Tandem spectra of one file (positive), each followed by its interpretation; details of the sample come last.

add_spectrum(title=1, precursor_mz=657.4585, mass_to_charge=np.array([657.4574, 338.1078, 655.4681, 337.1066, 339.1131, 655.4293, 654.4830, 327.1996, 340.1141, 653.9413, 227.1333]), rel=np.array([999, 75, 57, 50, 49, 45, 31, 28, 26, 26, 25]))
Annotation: Ion formula C34H66NaO10+; adduct and structure open. A better scan would help confirm this. Observed at 8.5 min.

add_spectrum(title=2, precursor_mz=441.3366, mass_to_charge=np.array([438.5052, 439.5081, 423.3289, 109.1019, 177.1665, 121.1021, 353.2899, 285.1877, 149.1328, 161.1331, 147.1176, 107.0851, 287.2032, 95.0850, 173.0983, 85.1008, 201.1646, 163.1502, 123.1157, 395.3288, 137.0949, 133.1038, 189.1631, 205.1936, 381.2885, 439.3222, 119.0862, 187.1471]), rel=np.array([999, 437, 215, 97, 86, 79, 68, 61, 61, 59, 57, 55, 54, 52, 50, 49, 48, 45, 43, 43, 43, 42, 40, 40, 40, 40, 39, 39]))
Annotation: Best ion formula, uncertain: C29H45O3+. A better scan would help confirm this. Much of the strong signal is not assigned to this ion. Observed at 8.3 min.

add_spectrum(title=3, precursor_mz=441.3743, mass_to_charge=np.array([438.5054, 439.5087, 109.1020, 95.0865, 121.1011, 439.3226, 161.1327, 123.1181, 133.1016, 135.1185, 149.1333, 175.1499, 159.1185, 163.1482, 201.1657, 405.3505, 205.1579, 187.1525, 173.1324, 191.1821, 137.1325, 177.1622, 423.3616, 107.0862, 147.1165, 217.1956, 189.1656, 205.1944]), rel=np.array([999, 639, 426, 273, 233, 226, 200, 180, 173, 173, 172, 161, 159, 154, 154, 149, 147, 144, 142, 141, 136, 129, 121, 113, 107, 106, 104, 101]), assignment=["", "", "C8H13+", "C7H11+", "C9H13+", "", "C12H17+", "C9H15+", "C10H13+", "C10H15+", "C11H17+", "C13H19+", "C12H15+", "C12H19+", "C15H21+", "C30H45+ (loss of 2 H2O)", "C14H21O+", "", "C13H17+", "", "C10H17+", "", "C30H47O+ (loss of H2O)", "C8H11+", "C11H15+", "C16H25+", "C14H21+", "C15H25+"])
Annotation: C30H49O2+; most likely C30H48O2 as [M+H]+. No structure assigned. A better scan would help confirm this. Observed at 8.3 min.

add_spectrum(title=4, precursor_mz=315.1246, mass_to_charge=np.array([149.0605, 105.0339, 150.0644, 106.0368]), rel=np.array([999, 306, 100, 35]), assignment=["C9H9O2+", "C7H5O+", "", ""])
Annotation: Likely Diethylene glycol dibenzoate, O=C(OCCOCCOC(=O)c1ccccc1)c1ccccc1 or a close isomer (C18H18O5, [M+H]+). Observed at 8.2 min.
Structure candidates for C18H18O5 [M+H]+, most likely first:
  Diethylene glycol dibenzoate, O=C(OCCOCCOC(=O)c1ccccc1)c1ccccc1 0.42
  something else 0.58

add_spectrum(title=5, precursor_mz=493.3342, mass_to_charge=np.array([493.3318, 491.3293, 449.3051, 450.3089, 429.3369, 133.0866, 441.2068, 89.0621, 467.3105, 385.1481, 439.2053, 121.1014, 97.1043, 440.2016]), rel=np.array([999, 172, 164, 98, 93, 69, 61, 55, 55, 49, 45, 44, 40, 40]), assignment=["", "", "", "", "", "", "", "", "C28H44NaO4+ (loss of C2H2)", "", "", "C9H13+", "", ""])
Annotation: Best ion formula, uncertain: C30H46NaO4+. Another ion of the same compound would help confirm this. Observed at 8.1 min.

add_spectrum(title=6, precursor_mz=765.5399, mass_to_charge=np.array([765.5415, 449.3065, 450.3096, 337.1061, 451.3155, 133.0874, 763.4725, 763.5189, 338.1070, 762.5341, 177.1136, 421.1993, 467.3163, 411.3712, 365.1402, 89.0627]), rel=np.array([999, 804, 227, 43, 38, 23, 23, 22, 13, 13, 12, 10, 9, 9, 8, 8]), assignment=["C42H79NaO8P+ precursor", "C23H46O6P+", "", "", "", "", "", "", "", "", "", "", "", "", "", ""])
Annotation: Best ion formula, uncertain: C42H79NaO8P+. Another ion of the same compound would help confirm this. Observed at 8.0 min.

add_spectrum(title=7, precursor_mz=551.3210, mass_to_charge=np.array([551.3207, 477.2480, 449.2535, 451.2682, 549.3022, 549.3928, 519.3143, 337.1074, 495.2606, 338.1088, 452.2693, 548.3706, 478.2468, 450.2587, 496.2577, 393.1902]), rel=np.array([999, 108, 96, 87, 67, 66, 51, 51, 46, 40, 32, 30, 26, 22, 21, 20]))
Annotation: Best ion formula, uncertain: C28H48NaO9+. Another ion of the same compound would help confirm this. Observed at 8.4 min.

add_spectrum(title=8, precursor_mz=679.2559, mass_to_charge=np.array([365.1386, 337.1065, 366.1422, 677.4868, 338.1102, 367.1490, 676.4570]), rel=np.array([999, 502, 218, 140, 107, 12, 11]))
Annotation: Ranked ion formulas (unconfirmed): C40H39O10+ (score 0.12, explains 85%). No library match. Observed at 8.1 min.

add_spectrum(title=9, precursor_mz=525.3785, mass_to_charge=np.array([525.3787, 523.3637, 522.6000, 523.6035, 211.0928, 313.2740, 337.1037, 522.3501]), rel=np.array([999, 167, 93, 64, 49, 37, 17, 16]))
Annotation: Ion formula C28H54NaO7+; adduct and structure open. A better scan would help confirm this. Observed at 8.6 min.

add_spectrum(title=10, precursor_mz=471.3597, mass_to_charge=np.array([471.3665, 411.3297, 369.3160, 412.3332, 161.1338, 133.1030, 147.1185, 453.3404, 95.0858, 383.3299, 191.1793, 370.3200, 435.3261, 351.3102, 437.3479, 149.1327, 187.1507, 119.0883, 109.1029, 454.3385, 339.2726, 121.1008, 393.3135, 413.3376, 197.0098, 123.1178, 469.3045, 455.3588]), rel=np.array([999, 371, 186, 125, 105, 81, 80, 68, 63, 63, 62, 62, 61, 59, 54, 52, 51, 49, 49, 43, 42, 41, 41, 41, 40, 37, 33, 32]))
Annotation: Neutral losses: C6H6 to 393.3135. By mass alone: 161.1338 C12H17+, 123.1178 C9H15+, 109.1029 C8H13+. Formula: undetermined. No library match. Observed at 8.0 min.

add_spectrum(title=11, precursor_mz=579.3331, mass_to_charge=np.array([262.9962, 180.9905, 235.0014, 244.9853, 319.0594, 263.9996, 237.0533, 216.9908, 219.0062, 199.0014, 162.9794, 449.1984, 152.9950, 393.1353, 375.1228, 281.0059, 293.1158, 291.0656, 337.0702, 275.0691, 191.0111, 236.0059, 181.9940, 145.0052, 450.2012, 207.0060, 347.1280, 320.0665]), rel=np.array([999, 435, 333, 188, 126, 93, 80, 78, 78, 76, 68, 66, 56, 52, 51, 43, 34, 33, 31, 31, 30, 29, 19, 18, 17, 17, 16, 16]), assignment=["", "C4H6O6P+", "", "C8H6O7P+", "", "", "", "C7H6O6P+", "", "", "C4H4O5P+", "C20H34O9P+", "C3H6O5P+", "C16H26O9P+", "", "C8H10O9P+", "", "", "", "", "", "", "", "", "", "", "", ""])
Annotation: C28H52O10P+; most likely C28H51O10P as [M+H]+. No structure assigned. A better scan would help confirm this. Observed at 8.2 min.
Structure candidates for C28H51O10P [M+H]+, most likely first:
  CCCCOC(=O)CC(C(=O)OCCCC)P(=O)(OCCCC)C(CC(=O)OCCCC)C(=O)OCCCC (in silico) 0.13
  something else 0.87

add_spectrum(title=12, precursor_mz=471.3514, mass_to_charge=np.array([411.3270, 469.3637, 147.1178, 469.3344, 369.3170, 383.3348, 384.3396, 113.0231, 412.3263, 340.2786, 109.1002, 453.3381, 435.3303, 341.2876, 185.0070, 161.1318, 261.1122, 227.1301, 368.3102, 339.2701, 451.3232, 327.2388, 121.1060, 165.1294, 203.1413, 381.3246, 436.3287, 413.3286]), rel=np.array([999, 324, 295, 284, 247, 246, 246, 221, 214, 193, 187, 184, 169, 164, 151, 145, 145, 118, 116, 113, 103, 100, 99, 96, 96, 95, 95, 94]), assignment=["C28H43O2+ (loss of C2H4O2)", "", "C11H15+", "", "C26H41O+", "C27H43O+ (loss of C3H4O3)", "", "C5H5O3+", "", "", "C8H13+", "C30H45O3+ (loss of H2O)", "C30H43O2+ (loss of 2 H2O)", "C24H37O+", "", "C12H17+", "C15H17O4+", "C12H19O4+", "", "C24H35O+", "", "", "", "C11H17O+", "", "", "", ""])
Annotation: Best ion formula, uncertain: C30H47O4+. Observed at 8.1 min.

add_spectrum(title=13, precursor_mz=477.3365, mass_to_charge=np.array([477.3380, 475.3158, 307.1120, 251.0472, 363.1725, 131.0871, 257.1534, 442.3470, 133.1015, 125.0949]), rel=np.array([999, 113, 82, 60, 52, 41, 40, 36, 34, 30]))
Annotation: Ion formula C30H46NaO3+; adduct and structure open. Another ion of the same compound would help confirm this. Observed at 8.1 min.

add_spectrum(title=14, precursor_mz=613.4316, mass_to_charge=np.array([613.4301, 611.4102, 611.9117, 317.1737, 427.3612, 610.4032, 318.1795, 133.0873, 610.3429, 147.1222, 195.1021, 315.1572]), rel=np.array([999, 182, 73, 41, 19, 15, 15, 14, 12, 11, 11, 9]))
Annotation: Best ion formula, uncertain: C32H62NaO9+. Another ion of the same compound would help confirm this. Observed at 8.5 min.

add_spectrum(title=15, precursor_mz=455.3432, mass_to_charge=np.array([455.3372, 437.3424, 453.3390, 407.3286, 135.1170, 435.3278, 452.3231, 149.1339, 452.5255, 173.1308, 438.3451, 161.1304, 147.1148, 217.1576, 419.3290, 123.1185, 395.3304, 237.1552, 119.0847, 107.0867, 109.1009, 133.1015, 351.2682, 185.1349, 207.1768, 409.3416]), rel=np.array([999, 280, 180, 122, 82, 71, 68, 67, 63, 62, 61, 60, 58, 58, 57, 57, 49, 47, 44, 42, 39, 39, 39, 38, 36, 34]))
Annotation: By mass alone: 149.1339 C11H17+, 123.1185 C9H15+, 107.0867 C8H11+. Formula: undetermined. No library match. Observed at 8.5 min.

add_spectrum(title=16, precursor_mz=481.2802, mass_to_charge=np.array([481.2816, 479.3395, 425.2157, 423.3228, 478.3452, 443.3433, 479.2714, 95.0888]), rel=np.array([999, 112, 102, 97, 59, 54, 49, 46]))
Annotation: Ion formula C24H42NaO8+; adduct and structure open. Another ion of the same compound would help confirm this. Observed at 8.2 min.

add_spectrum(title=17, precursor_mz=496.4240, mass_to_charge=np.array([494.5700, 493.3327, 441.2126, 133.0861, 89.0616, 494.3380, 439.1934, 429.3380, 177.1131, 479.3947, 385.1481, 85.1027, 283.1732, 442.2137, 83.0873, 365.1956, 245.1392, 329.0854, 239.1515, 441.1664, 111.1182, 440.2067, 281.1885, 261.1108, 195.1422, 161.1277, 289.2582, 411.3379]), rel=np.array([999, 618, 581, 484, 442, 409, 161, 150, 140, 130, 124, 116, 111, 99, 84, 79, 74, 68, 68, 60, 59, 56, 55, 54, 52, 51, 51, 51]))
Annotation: Best ion formula, uncertain: C26H58NO7+. A better scan would help confirm this. Much of the strong signal is not assigned to this ion. Observed at 8.1 min.

add_spectrum(title=18, precursor_mz=601.3154, mass_to_charge=np.array([601.3160, 315.0986, 545.2526, 527.2415, 259.0354, 179.0687, 499.2456, 471.1795, 316.1014, 546.2572, 528.2452, 501.2615, 443.1822, 177.0297, 500.2495, 472.1841, 445.1971, 427.1881, 260.0399, 502.2652, 197.0802, 241.0250, 159.0200, 489.1882, 397.1021, 215.0457, 365.1392, 415.1152]), rel=np.array([999, 363, 162, 153, 152, 131, 106, 105, 52, 49, 44, 41, 37, 28, 26, 18, 17, 15, 14, 13, 13, 12, 12, 11, 11, 11, 10, 10]), assignment=["C28H51NaO10P+ precursor", "", "C24H43NaO10P+ (loss of C4H8)", "C24H41NaO9P+ (loss of C4H10O)", "", "C8H12NaO3+", "", "C20H33NaO9P+", "", "", "", "", "C19H33NaO8P+", "C4H11NaO4P+", "", "", "", "C19H33NaO7P+", "", "", "", "", "", "", "", "", "", ""])
Annotation: C28H51NaO10P+; most likely C28H51O10P as [M+Na]+. No structure assigned. A better scan would help confirm this. Observed at 8.3 min.

add_spectrum(title=19, precursor_mz=672.5322, mass_to_charge=np.array([89.0605, 133.0858, 177.1133, 669.4655, 672.5326, 655.5094, 337.1091, 656.5121, 459.2791, 669.4100, 134.0908, 221.1429, 241.2525, 670.4258, 285.2748, 85.1009, 155.1833, 329.3169, 125.0981, 87.0472, 161.1339, 159.1158]), rel=np.array([999, 899, 782, 358, 353, 331, 293, 235, 197, 194, 192, 184, 181, 171, 167, 146, 142, 138, 136, 129, 129, 128]), assignment=["C4H9O2+", "C6H13O3+", "C8H17O4+", "", "C34H74NO11+ precursor", "", "", "", "C20H43O11+", "", "", "", "C16H33O+", "", "", "C6H13+", "", "", "", "", "C12H17+", "C12H15+"])
Annotation: Best ion formula, uncertain: C34H74NO11+. A better scan would help confirm this. Observed at 8.0 min.
Structure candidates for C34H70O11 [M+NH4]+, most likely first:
  CCCCCCCCCCCCCCOCCOCCOCCOCCOCCOCCOCCOCCOCCOCCO 0.24
  CCCCCCCOCCOCCOCCOCCOCCOCCOCCOCCOCCOCCOCCCCCCC 0.04
  CCCCCCCCOCCOCCOCCOCCOCCOCCOCCOCCOCCOCCOCCCCCC 0.03
  something else 0.69

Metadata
Species: Homo sapiens
MS platform: maXis
Preparation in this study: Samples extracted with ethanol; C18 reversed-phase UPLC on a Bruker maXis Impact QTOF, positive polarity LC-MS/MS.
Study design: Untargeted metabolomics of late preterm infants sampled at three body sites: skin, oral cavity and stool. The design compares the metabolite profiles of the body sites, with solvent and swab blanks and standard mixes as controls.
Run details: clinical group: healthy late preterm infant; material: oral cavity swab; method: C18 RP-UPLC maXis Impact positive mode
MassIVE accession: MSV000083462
